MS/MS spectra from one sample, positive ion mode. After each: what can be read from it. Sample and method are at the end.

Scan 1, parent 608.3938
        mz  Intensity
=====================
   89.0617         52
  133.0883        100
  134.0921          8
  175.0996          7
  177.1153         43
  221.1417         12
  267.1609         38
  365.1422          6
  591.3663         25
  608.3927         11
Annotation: Tentative composition C26H58NO14+. Likely class: Organooxygen compounds. This scan alone may not settle the call. (p = 0.90). Retention time: 203 s.
Annotated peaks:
- m/z 89.0617 C4H9O2+
- m/z 133.0883 C6H13O3+
- m/z 267.1609 C15H23O4+
- m/z 591.3663 C26H55O14+
- m/z 608.3927 C26H58NO14+ (precursor)

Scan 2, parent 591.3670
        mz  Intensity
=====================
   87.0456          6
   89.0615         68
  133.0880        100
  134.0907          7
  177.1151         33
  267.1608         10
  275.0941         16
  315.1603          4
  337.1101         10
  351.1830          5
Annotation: Likely HO-PEG13-OH, OCCOCCOCCOCCOCCOCCOCCOCCOCCOCCOCCOCCOCCO (C26H54O14, [M+H]+). This scan alone may not settle the call. (p = 0.79). Retention time: 203 s.
Annotated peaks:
- m/z 87.0456 C4H7O2+
- m/z 89.0615 C4H9O2+ (*CCOCCO)
- m/z 133.0880 C6H13O3+ (*CCOCCOCCO)
- m/z 267.1608 C15H23O4+
- m/z 275.0941 C15H15O5+
Chance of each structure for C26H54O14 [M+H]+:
- HO-PEG13-OH, OCCOCCOCCOCCOCCOCCOCCOCCOCCOCCOCCOCCOCCO (79%)
- not listed (21%)

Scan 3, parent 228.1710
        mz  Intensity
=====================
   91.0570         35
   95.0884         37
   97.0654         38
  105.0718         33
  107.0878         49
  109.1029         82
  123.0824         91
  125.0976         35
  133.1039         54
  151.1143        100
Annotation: Small ions: 151.1143 C10H15O+, 109.1029 C8H13+, 107.0878 C8H11+. Tentative formulas, best first: C11H22N3O2+ 0.24. Retention time: 205 s.

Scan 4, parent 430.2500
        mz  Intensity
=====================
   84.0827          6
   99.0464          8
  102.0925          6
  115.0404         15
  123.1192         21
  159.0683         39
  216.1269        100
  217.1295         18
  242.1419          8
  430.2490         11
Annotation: Ion formula C21H36NO8+; adduct and structure open. Retention time: 206 s.

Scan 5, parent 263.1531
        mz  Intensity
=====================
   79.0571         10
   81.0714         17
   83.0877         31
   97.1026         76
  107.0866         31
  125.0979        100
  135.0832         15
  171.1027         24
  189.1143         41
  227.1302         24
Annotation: Mass differences fit C6H12O6 to 83.0877. Small ions: 107.0866 C8H11+, 97.1026 C7H13+, 83.0877 C6H11+, 81.0714 C6H9+. Retention time: 206 s.

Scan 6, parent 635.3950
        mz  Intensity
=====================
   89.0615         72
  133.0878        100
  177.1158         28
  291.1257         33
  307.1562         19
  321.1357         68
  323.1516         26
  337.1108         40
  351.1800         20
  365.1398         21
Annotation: Likely HO-PEG14-OH, OCCOCCOCCOCCOCCOCCOCCOCCOCCOCCOCCOCCOCCOCCO (C28H58O15, [M+H]+). Likely class: Organooxygen compounds. (p = 0.77). Retention time: 209 s.
Annotated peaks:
- m/z 89.0615 C4H9O2+ (*CCOCCO)
- m/z 133.0878 C6H13O3+ (*CCOCCOCCO)
- m/z 291.1257 C16H19O5+
- m/z 307.1562 C17H23O5+
- m/z 321.1357 C17H21O6+
- m/z 323.1516 C17H23O6+
Chance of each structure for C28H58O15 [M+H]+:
- HO-PEG14-OH, OCCOCCOCCOCCOCCOCCOCCOCCOCCOCCOCCOCCOCCOCCO (77%)
- not listed (23%)

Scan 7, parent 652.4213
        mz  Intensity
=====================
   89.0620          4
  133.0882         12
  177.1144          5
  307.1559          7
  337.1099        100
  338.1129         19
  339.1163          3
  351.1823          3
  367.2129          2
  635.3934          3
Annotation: Tentative formulas, best first: C39H58NO7+ 0.24. Retention time: 210 s.

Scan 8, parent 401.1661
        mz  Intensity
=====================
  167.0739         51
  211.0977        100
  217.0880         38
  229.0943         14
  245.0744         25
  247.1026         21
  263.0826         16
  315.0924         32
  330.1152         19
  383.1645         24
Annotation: Tentative formulas, best first: C20H25N4O3S+ 0.12. Retention time: 211 s.

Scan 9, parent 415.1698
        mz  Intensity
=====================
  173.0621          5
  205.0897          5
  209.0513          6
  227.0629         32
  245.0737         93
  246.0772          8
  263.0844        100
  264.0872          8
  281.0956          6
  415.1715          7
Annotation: Tentative formulas, best first: C22H27N2O4S+ 0.36. Retention time: 212 s.

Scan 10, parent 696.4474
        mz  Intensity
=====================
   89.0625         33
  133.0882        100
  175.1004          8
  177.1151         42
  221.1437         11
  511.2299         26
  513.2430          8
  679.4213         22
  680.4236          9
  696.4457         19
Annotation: Tentative composition C30H66NO16+. Likely class: Organooxygen compounds. (p = 0.82). Retention time: 213 s.
Annotated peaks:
- m/z 133.0882 C6H13O3+
- m/z 511.2299 C18H39O16+
- m/z 679.4213 C30H63O16+
- m/z 696.4457 C30H66NO16+ (precursor)

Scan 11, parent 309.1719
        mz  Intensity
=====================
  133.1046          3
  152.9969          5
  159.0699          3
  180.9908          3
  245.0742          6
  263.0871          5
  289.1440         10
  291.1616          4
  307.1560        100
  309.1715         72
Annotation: Tentative composition C15H26NaO5+. Much of the strong signal is not assigned to this ion. Retention time: 215 s.

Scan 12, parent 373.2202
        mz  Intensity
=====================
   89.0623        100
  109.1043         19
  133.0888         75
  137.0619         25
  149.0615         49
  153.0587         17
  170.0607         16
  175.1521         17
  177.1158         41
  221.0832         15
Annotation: Tentative composition C19H33O7+. This scan alone may not settle the call. Much of the strong signal is not assigned to this ion. Retention time: 216 s.

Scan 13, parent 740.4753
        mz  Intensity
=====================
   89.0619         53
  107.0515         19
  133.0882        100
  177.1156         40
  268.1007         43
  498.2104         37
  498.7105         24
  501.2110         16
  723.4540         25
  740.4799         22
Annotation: Mass differences fit NH3 to 723.4540. Small ions: 89.0619 C4H9O2+. Retention time: 217 s.

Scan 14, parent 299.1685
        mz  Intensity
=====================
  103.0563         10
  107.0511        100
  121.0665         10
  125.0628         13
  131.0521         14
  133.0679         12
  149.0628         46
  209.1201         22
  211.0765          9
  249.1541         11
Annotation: Tentative formulas, best first: C16H27O3S+ 0.30. Retention time: 218 s.

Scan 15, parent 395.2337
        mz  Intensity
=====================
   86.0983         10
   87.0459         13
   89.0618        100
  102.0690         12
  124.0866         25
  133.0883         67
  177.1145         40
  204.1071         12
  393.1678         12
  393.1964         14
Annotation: Small ions: 89.0618 C4H9O2+, 87.0459 C4H7O2+, 86.0983 C5H12N+. Retention time: 219 s.

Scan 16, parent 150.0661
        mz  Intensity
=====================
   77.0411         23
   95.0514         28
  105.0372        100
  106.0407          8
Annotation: Likely formula C7H7N3O ([M+H]+, ion C7H8N3O+). Much of the strong signal is not assigned to this ion. Retention time: 222 s.

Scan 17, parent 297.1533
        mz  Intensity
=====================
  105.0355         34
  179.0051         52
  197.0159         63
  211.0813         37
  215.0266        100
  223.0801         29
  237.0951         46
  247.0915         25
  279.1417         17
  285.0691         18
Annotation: Likely metal adduct ion. This scan alone may not settle the call. (p = 0.75). Retention time: 228 s.

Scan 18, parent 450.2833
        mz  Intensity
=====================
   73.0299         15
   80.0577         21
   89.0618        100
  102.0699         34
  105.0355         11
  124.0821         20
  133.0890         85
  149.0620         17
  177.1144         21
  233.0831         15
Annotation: Small ions: 89.0618 C4H9O2+, 73.0299 C3H5O2+. Retention time: 229 s.

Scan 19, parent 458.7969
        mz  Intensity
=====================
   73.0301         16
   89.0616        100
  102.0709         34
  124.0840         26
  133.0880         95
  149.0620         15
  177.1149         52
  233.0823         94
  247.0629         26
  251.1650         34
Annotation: Small ions: 89.0616 C4H9O2+, 73.0301 C3H5O2+. Retention time: 229 s.

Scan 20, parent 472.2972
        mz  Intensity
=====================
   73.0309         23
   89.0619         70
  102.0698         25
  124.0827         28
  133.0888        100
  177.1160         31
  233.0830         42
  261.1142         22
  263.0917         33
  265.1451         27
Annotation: Small ions: 89.0619 C4H9O2+. Retention time: 232 s.

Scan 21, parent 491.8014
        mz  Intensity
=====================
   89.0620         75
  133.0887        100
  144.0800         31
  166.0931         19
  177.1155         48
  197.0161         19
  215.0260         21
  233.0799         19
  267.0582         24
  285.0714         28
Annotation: Small ions: 89.0620 C4H9O2+. Retention time: 232 s.

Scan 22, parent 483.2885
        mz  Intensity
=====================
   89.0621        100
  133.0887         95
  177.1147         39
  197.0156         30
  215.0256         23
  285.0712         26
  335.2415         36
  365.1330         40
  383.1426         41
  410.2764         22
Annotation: No annotation. Retention time: 233 s.

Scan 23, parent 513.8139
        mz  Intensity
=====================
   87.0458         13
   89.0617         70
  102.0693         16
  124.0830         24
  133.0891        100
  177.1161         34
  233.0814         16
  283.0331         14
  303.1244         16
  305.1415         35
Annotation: Small ions: 89.0617 C4H9O2+, 87.0458 C4H7O2+. Retention time: 236 s.

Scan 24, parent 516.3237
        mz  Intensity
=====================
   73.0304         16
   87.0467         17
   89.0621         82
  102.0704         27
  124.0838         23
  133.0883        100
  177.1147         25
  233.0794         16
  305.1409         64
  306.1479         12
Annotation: Tentative composition C26H46NO9+. This scan alone may not settle the call. Much of the strong signal is not assigned to this ion. Retention time: 237 s.

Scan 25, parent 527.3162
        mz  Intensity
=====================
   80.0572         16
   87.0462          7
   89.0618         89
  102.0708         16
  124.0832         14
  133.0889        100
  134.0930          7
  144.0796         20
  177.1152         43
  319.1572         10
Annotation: Small ions: 89.0618 C4H9O2+, 87.0462 C4H7O2+. Retention time: 237 s.

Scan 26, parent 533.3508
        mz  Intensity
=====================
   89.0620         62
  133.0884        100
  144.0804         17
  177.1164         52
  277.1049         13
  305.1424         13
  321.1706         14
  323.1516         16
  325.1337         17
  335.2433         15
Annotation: Small ions: 89.0620 C4H9O2+. Retention time: 238 s.

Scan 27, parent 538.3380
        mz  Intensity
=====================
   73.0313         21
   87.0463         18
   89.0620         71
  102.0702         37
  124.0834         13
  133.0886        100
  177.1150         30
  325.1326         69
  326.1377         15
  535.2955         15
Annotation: Small ions: 89.0620 C4H9O2+, 87.0463 C4H7O2+. Retention time: 240 s.

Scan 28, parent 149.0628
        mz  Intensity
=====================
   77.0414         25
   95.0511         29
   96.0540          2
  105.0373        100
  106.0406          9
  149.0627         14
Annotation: Tentative formulas, best first: C6H13O2S+ 0.68. Assuming C6H13O2S+: main product ions: 105.0373 C4H9OS+, 95.0511 C6H7O+, 77.0414 C3H9S+. Retention time: 242 s.

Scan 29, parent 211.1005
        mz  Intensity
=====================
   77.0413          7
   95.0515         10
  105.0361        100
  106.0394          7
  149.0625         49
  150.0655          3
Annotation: Tentative formulas, best first: C8H19O4S+ 0.19. Retention time: 242 s.

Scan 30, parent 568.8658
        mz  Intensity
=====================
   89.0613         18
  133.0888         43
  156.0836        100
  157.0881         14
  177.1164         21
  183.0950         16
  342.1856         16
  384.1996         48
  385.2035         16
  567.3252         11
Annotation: Small ions: 89.0613 C4H9O2+. Retention time: 243 s.

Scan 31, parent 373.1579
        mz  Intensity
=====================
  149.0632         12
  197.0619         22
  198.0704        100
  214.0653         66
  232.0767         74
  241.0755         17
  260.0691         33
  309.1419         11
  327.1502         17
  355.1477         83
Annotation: Mass differences fit H2O to 355.1477, CH2O2 + H2O to 309.1419. Tentative formulas, best first: C20H22FN2O4+ 0.59. Top candidate: [M+H]+ of C20H21FN2O4. Assuming C20H22FN2O4+: peaks explained: 355.1477 C20H20FN2O3+, 327.1502 C19H20FN2O2+, 309.1419 C19H18FN2O+, 260.0691 C17H10NO2+, 232.0767 C13H11FNO2+, 198.0704 C13H9FN+, 149.0632 C6H10FO3+. Retention time: 245 s.

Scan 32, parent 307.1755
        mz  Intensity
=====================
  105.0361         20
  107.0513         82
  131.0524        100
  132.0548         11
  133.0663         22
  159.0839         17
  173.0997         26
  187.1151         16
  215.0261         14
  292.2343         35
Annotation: No confident match or formula. Retention time: 245 s.

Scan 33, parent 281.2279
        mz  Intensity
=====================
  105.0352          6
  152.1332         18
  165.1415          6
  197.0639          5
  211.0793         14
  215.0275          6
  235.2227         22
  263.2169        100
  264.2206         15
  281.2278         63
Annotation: Mass differences fit H2O to 263.2169, CH2O2 to 235.2227. Retention time: 248 s.

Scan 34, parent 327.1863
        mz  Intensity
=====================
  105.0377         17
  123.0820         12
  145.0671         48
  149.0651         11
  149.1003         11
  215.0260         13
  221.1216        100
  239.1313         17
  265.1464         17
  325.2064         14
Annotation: No confident match or formula. Retention time: 249 s.

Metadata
Organism: Homo sapiens
MS platform: maXis
Preparation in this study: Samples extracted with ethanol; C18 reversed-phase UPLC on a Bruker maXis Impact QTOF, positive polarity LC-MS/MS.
Material: feces
Clinical group: healthy late preterm infant
Method: C18 RP-UPLC maXis Impact positive mode
Repository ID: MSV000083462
